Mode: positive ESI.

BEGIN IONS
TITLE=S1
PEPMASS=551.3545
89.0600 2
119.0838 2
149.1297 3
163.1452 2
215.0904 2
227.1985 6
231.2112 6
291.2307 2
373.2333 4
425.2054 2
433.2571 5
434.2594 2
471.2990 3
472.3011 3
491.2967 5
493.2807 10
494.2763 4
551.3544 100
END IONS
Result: Ion formula probably C29H52NaO8+. Another ion of the same compound would help confirm this. (p = 0.68). It comes off at 383 s.
Peak assignments: m/z 215.0904 C10H15O5+ | m/z 231.2112 C17H27+ | m/z 373.2333 C21H34NaO4+ (C8H18O4 lost) | m/z 433.2571 C23H38NaO6+ (C6H14O2 lost) | m/z 491.2967 C26H44NaO7+ (C3H8O lost) | m/z 551.3544 C29H52NaO8+ (precursor)

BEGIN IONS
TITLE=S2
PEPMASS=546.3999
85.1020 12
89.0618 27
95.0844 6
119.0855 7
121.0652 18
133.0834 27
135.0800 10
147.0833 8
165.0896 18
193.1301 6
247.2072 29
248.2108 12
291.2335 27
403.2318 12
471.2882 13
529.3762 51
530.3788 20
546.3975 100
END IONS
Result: The ion is C29H56NO8+. A better scan would help confirm this. It comes off at 383 s.

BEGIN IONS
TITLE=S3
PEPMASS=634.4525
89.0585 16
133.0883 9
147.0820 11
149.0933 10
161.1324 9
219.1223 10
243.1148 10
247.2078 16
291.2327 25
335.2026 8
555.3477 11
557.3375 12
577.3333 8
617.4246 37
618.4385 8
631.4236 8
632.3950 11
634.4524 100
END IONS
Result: Ion formula probably C33H64NO10+. It comes off at 383 s.

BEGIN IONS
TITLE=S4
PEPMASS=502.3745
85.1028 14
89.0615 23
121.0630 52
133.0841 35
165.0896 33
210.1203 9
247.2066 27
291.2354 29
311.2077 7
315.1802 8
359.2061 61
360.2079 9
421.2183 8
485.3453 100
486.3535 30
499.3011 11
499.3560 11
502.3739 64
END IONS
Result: Ion formula probably C27H52NO7+. (p = 0.61). It comes off at 385 s.
Peak assignments: m/z 165.0896 C10H13O2+ | m/z 247.2066 C17H27O+ | m/z 315.1802 C16H27O6+ (C11H25NO lost) | m/z 359.2061 C18H31O7+ (C9H21N lost) | m/z 485.3453 C27H49O7+ (NH3 lost) | m/z 502.3739 C27H52NO7+ (precursor)
Candidates for C27H48O7 [M+NH4]+, with the chance of each: 36% CCCCCCCCCc1ccc(OCCOCCOCCOCCOCCOCCO)cc1 | 16% CCCCCCCCCc1ccccc1OCCOCCOCCOCCOCCOCCO | 48% something else

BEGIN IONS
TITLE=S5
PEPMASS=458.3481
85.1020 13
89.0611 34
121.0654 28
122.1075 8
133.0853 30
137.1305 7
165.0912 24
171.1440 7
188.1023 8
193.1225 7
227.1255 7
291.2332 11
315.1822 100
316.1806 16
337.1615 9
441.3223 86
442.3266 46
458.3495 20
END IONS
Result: Ion formula probably C25H48NO6+. A better scan would help confirm this. (p = 0.81). It comes off at 385 s.
Peak assignments: m/z 85.1020 C6H13+ | m/z 121.0654 C8H9O+ | m/z 165.0912 C10H13O2+ | m/z 193.1225 C12H17O2+ | m/z 441.3223 C25H45O6+ (NH3 lost) | m/z 458.3495 C25H48NO6+ (precursor)

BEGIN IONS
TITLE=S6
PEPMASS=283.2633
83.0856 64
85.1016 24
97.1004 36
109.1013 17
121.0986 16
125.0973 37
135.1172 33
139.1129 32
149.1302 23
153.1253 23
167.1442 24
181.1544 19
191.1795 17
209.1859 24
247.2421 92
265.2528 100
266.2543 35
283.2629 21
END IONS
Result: The ion is C18H35O2+. A better scan would help confirm this. (p = 0.98). It comes off at 386 s.
Peak assignments: m/z 83.0856 C6H11+ | m/z 85.1016 C6H13+ (C12H22O2 lost) | m/z 97.1004 C7H13+ (C11H22O2 lost) | m/z 109.1013 C8H13+ (C10H22O2 lost) | m/z 135.1172 C10H15+ (C8H20O2 lost) | m/z 247.2421 C18H31+ (2 H2O lost) | m/z 265.2528 C18H33O+ (H2O lost) | m/z 283.2629 C18H35O2+ (precursor)

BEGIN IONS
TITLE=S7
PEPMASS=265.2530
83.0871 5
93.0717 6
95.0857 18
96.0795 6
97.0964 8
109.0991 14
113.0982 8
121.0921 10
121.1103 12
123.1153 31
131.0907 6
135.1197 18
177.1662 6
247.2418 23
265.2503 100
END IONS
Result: The ion is C18H33O+. It comes off at 386 s.

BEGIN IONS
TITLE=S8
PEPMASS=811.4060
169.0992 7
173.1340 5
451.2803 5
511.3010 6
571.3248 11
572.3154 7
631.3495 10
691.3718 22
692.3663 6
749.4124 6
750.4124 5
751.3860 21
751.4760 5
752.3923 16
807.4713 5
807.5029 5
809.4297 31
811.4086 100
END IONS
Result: Ion formula probably C41H63O16+. A better scan would help confirm this. (p = 0.74). It comes off at 387 s.
Peak assignments: m/z 511.3010 C31H43O6+ | m/z 571.3248 C33H47O8+ | m/z 572.3154 C29H48O11+• | m/z 691.3718 C37H55O12+ (C4H8O4 lost) | m/z 749.4124 C40H61O13+ (CH2O3 lost) | m/z 750.4124 C40H62O13+• | m/z 751.3860 C39H59O14+ (C2H4O2 lost) | m/z 752.3923 C39H60O14+• | m/z 811.4086 C41H63O16+ (precursor)
Candidates for C41H62O16 [M+H]+, with the chance of each: 7% CCOCC1C2(C)CCC3C(C)(C(OC(C)=O)C(OC(C)=O)C4(C)C3(O)CC(C)C3OC34C(=O)OC)C2C(OC(C)=O)C(OC(C)=O)C1(COC)C(C)OC(C)=O | 6% CCOCC1(C(C)OC(C)=O)C(OC(C)=O)C(OC(C)=O)C2C(C)(CCC3C2(C)C(OC(C)=O)C(OC(C)=O)C2(C)C3(O)CC(C)C3OC32C(=O)OC)C1COC | 87% something else

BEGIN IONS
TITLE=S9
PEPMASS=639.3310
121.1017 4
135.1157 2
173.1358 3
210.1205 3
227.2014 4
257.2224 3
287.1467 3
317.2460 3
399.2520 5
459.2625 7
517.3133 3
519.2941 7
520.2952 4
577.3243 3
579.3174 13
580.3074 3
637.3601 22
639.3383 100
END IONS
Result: Ion formula probably C31H52NaO12+. A better scan would help confirm this. (p = 0.74). It comes off at 388 s.
Peak assignments: m/z 121.1017 C9H13+ | m/z 135.1157 C10H15+ | m/z 227.2014 C14H27O2+ | m/z 399.2520 C23H36NaO4+ | m/z 577.3243 C28H49O12+ (C3H3Na lost) | m/z 579.3174 C31H47O10+ (H5NaO2 lost) | m/z 639.3383 C31H52NaO12+ (precursor)

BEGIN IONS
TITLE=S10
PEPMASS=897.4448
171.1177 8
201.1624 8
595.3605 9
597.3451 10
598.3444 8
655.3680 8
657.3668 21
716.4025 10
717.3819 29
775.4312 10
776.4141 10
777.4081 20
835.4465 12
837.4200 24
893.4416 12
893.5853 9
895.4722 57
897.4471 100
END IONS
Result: Ion formula probably C43H70NaO18+. A better scan would help confirm this. (p = 0.70). It comes off at 389 s.
Peak assignments: m/z 201.1624 C15H21+ | m/z 595.3605 C34H52NaO7+ | m/z 598.3444 C33H51NaO8+• | m/z 717.3819 C37H58NaO12+ (C6H12O6 lost) | m/z 777.4081 C41H61O14+ (C2H9NaO4 lost) | m/z 835.4465 C42H68NaO15+ (CH2O3 lost) | m/z 837.4200 C41H66NaO16+ (C2H4O2 lost) | m/z 897.4471 C43H70NaO18+ (precursor)

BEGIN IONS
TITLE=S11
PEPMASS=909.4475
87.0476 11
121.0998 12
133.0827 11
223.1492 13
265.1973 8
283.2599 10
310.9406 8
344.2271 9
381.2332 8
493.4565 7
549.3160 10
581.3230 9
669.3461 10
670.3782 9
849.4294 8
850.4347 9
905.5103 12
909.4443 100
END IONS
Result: Ion formula probably C44H70NaO18+. A better scan would help confirm this. It comes off at 389 s.

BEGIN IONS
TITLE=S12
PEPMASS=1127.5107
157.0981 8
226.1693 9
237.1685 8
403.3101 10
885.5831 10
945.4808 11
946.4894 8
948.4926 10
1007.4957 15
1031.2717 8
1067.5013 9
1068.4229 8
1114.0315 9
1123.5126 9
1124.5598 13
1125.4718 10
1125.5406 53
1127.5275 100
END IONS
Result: Unassigned. It comes off at 390 s.

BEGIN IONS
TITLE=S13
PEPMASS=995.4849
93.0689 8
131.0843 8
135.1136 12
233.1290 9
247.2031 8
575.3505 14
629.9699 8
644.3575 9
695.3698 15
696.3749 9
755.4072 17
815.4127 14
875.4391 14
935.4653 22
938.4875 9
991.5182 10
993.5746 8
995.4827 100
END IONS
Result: Ion formula probably C48H76NaO20+. A better scan would help confirm this. (p = 0.82). It comes off at 391 s.
Peak assignments: m/z 93.0689 C7H9+ | m/z 131.0843 C10H11+ | m/z 247.2031 C15H28NaO+ | m/z 575.3505 C31H52NaO8+ | m/z 695.3698 C29H59O18+ | m/z 755.4072 C35H63O17+ | m/z 815.4127 C42H64NaO14+ (C6H12O6 lost) | m/z 935.4653 C48H71O18+ (H5NaO2 lost) | m/z 995.4827 C48H76NaO20+ (precursor)

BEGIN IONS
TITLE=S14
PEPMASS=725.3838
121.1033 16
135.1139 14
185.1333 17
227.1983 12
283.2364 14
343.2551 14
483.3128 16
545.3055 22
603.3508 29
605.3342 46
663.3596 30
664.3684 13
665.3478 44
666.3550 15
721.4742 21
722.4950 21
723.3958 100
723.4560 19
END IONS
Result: Not annotated. It comes off at 392 s.

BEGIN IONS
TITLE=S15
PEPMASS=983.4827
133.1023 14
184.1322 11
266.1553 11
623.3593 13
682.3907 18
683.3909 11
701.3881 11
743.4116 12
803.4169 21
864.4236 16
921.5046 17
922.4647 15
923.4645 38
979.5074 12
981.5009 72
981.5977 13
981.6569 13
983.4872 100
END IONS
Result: Ion formula probably C47H76NaO20+. It comes off at 392 s.

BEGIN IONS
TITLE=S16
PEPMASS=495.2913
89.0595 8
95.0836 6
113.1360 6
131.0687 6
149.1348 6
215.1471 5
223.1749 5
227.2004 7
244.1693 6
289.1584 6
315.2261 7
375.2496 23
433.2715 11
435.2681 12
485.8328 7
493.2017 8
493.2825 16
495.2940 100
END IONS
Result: Ion formula probably C25H44NaO8+. A better scan would help confirm this. It comes off at 392 s.

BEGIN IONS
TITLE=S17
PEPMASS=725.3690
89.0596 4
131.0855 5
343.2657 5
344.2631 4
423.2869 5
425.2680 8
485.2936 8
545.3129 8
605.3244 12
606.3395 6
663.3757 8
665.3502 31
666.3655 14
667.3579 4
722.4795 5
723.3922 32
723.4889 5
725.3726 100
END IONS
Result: Ion formula probably C35H58NaO14+. A better scan would help confirm this. It comes off at 393 s.

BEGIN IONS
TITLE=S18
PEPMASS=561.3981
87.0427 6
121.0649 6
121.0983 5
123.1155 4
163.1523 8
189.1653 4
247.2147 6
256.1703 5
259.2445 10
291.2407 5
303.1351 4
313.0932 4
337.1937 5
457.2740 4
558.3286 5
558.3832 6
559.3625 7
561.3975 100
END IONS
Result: Ion formula probably C28H58NaO9+. A better scan would help confirm this. It comes off at 394 s.

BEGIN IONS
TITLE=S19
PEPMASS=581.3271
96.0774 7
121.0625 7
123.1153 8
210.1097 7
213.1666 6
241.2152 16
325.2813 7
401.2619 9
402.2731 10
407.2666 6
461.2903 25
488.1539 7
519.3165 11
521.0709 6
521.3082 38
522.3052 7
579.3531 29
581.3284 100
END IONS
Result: Mass differences fit C6H12O6 to 401.2619. It comes off at 395 s.

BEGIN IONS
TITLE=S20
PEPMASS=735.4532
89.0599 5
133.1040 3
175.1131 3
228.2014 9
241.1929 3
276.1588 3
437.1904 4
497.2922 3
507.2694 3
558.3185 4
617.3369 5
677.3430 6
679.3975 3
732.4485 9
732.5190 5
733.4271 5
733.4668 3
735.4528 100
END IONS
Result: Ion formula probably C35H68NaO14+. Another ion of the same compound would help confirm this. It comes off at 396 s.

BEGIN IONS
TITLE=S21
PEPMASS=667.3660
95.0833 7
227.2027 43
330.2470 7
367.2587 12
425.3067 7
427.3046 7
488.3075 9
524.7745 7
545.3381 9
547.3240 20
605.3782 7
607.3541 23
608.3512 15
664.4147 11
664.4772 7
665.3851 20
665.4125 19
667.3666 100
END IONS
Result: Not annotated. It comes off at 397 s.

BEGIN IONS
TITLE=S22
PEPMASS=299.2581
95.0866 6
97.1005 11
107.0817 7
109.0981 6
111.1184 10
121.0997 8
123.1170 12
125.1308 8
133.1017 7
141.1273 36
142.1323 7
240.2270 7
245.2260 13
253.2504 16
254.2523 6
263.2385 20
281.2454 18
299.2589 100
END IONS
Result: The ion is C18H35O3+. A better scan would help confirm this. It comes off at 397 s.

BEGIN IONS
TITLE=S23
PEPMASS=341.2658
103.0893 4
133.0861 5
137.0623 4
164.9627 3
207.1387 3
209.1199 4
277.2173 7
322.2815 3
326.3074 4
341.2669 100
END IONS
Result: Ion formula probably C18H38NaO4+. Another ion of the same compound would help confirm this. It comes off at 397 s.

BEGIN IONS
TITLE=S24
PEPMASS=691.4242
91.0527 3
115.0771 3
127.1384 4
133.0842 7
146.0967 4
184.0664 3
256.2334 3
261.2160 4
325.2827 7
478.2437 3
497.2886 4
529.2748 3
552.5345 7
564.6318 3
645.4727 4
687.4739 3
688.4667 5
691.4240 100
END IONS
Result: Ion formula probably C33H64NaO13+. Another ion of the same compound would help confirm this. It comes off at 399 s.

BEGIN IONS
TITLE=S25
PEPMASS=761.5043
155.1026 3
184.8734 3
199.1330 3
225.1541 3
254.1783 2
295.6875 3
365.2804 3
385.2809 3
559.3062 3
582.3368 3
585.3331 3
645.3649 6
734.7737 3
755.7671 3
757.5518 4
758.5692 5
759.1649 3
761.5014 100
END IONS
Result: Ion formula probably C40H73O13+. A better scan would help confirm this. It comes off at 399 s.

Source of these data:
Species: Homo sapiens
MS platform: maXis
Study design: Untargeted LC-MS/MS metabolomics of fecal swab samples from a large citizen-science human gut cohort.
Material: feces
Clinical group: healthy
Extract: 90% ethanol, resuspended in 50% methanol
Data set: AmericanGut3K dataset
Accession: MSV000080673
